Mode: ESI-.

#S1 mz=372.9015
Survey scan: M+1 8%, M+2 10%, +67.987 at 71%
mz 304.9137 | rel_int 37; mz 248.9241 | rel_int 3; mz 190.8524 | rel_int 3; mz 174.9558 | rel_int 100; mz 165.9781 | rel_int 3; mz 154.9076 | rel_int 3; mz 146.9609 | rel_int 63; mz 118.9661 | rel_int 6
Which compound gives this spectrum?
Likely inorganic or metal-containing ion. Confidence 0.80. tR 12.1 min. Energy setting: 35.

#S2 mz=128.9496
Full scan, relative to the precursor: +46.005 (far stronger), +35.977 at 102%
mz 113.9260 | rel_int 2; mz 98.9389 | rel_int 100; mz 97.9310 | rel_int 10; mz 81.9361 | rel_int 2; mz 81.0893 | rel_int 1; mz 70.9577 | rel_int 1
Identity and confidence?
Likely inorganic or metal-containing ion. Confidence 0.80. tR 12.0 min. Energy setting: 35.

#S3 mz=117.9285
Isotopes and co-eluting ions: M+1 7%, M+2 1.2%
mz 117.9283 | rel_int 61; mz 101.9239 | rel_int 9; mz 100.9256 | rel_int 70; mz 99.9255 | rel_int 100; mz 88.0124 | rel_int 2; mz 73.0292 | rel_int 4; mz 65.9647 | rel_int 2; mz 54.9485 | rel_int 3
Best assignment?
Likely inorganic or metal-containing ion. Confidence 0.80. tR 12.1 min. Energy setting: 35.

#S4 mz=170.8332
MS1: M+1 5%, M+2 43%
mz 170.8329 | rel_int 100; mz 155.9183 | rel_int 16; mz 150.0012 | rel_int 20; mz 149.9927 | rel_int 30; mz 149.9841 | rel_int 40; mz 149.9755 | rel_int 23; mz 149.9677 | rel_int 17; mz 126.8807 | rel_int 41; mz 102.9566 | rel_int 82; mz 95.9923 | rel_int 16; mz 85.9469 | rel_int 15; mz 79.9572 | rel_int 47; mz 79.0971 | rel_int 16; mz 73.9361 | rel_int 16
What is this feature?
Likely inorganic or metal-containing ion. Confidence 0.80. tR 12.2 min. Energy setting: 35.

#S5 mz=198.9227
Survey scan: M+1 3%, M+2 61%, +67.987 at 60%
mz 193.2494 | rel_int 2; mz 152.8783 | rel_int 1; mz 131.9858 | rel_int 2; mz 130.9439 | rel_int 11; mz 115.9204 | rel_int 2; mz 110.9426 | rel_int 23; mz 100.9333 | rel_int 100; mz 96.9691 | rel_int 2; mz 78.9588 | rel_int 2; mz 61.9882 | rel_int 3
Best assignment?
Likely inorganic or metal-containing ion. Confidence 0.80. tR 12.1 min. Energy setting: 35.

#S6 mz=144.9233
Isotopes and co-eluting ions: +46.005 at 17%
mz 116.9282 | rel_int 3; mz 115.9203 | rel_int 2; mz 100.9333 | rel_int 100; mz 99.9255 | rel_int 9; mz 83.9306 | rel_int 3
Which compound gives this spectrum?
Likely inorganic or metal-containing ion. Confidence 0.80. tR 12.1 min. Energy setting: 35.

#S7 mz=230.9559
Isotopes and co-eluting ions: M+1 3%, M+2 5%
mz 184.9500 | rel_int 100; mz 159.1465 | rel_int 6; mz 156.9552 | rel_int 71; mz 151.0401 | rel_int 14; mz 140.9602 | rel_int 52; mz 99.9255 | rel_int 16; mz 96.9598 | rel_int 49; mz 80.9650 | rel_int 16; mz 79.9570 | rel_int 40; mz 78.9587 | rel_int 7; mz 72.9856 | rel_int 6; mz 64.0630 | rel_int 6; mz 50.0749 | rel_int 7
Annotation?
Likely inorganic or metal-containing ion. Confidence 0.80. tR 12.3 min. Energy setting: 35.

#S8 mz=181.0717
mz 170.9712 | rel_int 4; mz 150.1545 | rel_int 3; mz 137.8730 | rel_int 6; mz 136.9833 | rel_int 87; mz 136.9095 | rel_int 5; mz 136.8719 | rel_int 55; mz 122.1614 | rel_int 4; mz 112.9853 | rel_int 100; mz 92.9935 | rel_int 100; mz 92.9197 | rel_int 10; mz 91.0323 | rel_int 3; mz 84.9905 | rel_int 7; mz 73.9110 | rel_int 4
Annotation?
Tentative composition C6H13O6-. Much of the strong signal is not assigned to this ion. The spectrum may be mixed. tR 12.1 min. Energy setting: 35.

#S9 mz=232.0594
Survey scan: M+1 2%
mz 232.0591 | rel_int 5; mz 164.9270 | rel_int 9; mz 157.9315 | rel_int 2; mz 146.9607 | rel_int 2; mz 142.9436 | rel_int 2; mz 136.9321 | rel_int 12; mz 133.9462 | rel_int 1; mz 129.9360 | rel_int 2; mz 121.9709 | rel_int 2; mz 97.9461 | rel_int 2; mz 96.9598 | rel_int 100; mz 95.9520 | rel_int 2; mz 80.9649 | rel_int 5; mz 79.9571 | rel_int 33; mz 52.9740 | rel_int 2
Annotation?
Likely inorganic or metal-containing ion. Confidence 0.80. tR 12.2 min. Energy setting: 35.

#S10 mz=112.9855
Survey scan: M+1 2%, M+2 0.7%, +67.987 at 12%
mz 112.9853 | rel_int 4 | ann C2F3O2- (precursor); mz 87.8980 | rel_int 1; mz 84.9905 | rel_int 5 | ann CF3O-; mz 81.9529 | rel_int 1; mz 78.9194 | rel_int 1; mz 69.0343 | rel_int 2; mz 68.9955 | rel_int 100 | ann CF3-
Which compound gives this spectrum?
Likely Trifluoroacetic acid, O=C(O)C(F)(F)F (C2HF3O2, [M-H]-). Confidence 0.81. tR 11.9 min. Energy setting: 35.
Candidates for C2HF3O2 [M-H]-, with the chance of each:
Trifluoroacetic acid, O=C(O)C(F)(F)F: 81%
none of these: 19%

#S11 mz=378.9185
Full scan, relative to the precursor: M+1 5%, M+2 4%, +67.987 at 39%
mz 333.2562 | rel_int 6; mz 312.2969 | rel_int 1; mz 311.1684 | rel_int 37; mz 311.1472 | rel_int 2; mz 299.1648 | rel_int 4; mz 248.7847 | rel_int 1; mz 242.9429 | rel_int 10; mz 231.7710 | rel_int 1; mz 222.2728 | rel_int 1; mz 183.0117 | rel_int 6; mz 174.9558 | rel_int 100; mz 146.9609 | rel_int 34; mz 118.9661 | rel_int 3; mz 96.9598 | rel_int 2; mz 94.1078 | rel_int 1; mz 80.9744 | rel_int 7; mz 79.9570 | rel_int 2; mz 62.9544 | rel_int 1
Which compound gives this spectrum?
Likely inorganic or metal-containing ion. Confidence 0.80. tR 12.0 min. Energy setting: 35.

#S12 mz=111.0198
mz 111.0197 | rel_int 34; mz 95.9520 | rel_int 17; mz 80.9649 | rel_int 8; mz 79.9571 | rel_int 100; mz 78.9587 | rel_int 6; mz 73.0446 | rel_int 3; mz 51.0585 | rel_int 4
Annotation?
Likely inorganic or metal-containing ion. Confidence 0.80. The spectrum may be mixed. tR 11.9 min. Energy setting: 35.

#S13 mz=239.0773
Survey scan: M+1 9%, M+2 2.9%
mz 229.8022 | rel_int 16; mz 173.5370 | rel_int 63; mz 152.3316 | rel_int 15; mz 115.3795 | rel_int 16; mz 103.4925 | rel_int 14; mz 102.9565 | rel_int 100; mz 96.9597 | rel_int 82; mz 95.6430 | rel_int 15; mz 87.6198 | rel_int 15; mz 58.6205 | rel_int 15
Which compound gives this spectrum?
Tentative composition C8H15O8-. Much of the strong signal is not assigned to this ion. tR 12.1 min. Energy setting: 35.

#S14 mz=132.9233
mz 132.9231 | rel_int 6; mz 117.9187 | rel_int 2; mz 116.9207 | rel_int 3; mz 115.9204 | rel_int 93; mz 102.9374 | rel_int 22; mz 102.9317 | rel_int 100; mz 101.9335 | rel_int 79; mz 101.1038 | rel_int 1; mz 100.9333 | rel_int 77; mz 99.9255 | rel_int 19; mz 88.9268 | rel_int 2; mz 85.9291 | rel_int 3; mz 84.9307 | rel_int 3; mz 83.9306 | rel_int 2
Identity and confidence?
Likely inorganic or metal-containing ion. Confidence 0.80. tR 12.0 min. Energy setting: 35.

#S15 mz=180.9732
mz 180.9733 | rel_int 9 | ann C3HF3NaO4- (precursor); mz 142.8779 | rel_int 3; mz 136.9833 | rel_int 76 | ann C2HF3NaO2-; mz 136.9095 | rel_int 5; mz 136.8719 | rel_int 57; mz 112.9853 | rel_int 100 | ann C2F3O2-; mz 92.9935 | rel_int 84; mz 92.9198 | rel_int 11; mz 84.9905 | rel_int 6 | ann CF3O-
Which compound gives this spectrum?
Likely Trifluoroacetic acid, O=C(O)C(F)(F)F (C2HF3O2, [M-H+HCOONa]-). This ion alone may not settle the call. Confidence 0.73. The spectrum may be mixed. tR 12.0 min. Energy setting: 35.

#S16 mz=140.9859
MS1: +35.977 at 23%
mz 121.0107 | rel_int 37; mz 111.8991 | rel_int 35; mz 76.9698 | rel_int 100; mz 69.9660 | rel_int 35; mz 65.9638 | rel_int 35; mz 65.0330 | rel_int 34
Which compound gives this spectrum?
Likely inorganic or metal-containing ion. Confidence 0.65. tR 12.1 min. Energy setting: 35.

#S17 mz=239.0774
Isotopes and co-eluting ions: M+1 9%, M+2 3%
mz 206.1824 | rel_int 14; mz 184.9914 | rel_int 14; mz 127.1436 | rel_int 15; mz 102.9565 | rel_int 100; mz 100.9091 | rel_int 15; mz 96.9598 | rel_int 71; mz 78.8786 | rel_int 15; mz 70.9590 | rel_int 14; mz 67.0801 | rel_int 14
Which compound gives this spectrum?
Tentative composition C8H15O8-. A better scan would help confirm this. Much of the strong signal is not assigned to this ion. tR 12.0 min. Energy setting: 35.

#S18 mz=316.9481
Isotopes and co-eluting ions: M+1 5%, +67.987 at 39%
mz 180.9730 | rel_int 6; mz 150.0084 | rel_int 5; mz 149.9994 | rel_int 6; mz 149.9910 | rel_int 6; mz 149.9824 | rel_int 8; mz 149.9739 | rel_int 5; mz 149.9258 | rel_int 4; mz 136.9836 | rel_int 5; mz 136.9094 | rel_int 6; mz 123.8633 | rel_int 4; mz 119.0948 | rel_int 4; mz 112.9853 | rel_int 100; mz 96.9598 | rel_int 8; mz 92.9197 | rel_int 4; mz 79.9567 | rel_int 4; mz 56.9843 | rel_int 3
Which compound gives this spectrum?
Likely inorganic or metal-containing ion. Confidence 0.80. tR 12.2 min. Energy setting: 35.

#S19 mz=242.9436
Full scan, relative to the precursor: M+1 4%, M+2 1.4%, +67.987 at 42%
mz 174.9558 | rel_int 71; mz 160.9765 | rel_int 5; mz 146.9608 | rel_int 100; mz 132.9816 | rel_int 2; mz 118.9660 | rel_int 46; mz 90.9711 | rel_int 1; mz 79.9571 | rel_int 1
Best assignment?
Likely inorganic or metal-containing ion. Confidence 0.80. tR 12.0 min. Energy setting: 35.

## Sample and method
Organism: Homo sapiens
Mass spectrometer: Thermo Fusion Tribrid Orbitrap
Material: colon biopsy
Clinical group: ulcerative colitis
Treatment: before FMT-AID
Sample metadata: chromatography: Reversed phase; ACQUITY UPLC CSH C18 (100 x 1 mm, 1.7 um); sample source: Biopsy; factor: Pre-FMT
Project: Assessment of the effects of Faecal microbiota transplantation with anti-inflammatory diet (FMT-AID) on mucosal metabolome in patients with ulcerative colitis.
